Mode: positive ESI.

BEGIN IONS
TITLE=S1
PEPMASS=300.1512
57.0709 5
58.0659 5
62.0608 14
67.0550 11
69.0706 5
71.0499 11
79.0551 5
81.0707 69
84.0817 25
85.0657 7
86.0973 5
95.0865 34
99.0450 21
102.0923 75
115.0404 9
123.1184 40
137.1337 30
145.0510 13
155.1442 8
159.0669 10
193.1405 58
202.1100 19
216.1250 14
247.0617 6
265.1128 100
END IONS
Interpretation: Precursor loses H2O + NH3 to 265.1128. Low-mass fragments fit 71.0499 C4H7O+, 69.0706 C5H9+, 67.0550 C5H7+, 62.0608 C2H8NO+. Eluted at 232 s.

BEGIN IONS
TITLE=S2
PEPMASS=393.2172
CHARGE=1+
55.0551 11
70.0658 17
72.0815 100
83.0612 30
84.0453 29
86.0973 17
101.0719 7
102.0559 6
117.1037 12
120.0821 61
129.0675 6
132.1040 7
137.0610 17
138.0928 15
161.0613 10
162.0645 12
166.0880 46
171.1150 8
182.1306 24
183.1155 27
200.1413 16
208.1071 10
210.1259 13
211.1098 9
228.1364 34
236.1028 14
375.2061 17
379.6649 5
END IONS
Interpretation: Precursor loses H2O to 375.2061. Low-mass fragments fit 72.0815 C4H10N+, 70.0658 C4H8N+. Often a marker: 70.0658 (proline immonium); isomers are possible. Eluted at 233 s.

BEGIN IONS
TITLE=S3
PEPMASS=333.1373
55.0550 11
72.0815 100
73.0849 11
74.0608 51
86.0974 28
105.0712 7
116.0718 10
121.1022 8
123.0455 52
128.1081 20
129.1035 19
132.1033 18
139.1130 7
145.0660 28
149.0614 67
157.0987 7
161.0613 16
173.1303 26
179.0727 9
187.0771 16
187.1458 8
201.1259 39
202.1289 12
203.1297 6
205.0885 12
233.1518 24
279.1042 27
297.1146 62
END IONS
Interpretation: Precursor loses 3 H2O to 279.1042. Low-mass fragments fit 74.0608 C3H8NO+, 72.0815 C4H10N+. Eluted at 233 s.

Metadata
Species: Mus musculus
MS platform: Q Exactive
Study: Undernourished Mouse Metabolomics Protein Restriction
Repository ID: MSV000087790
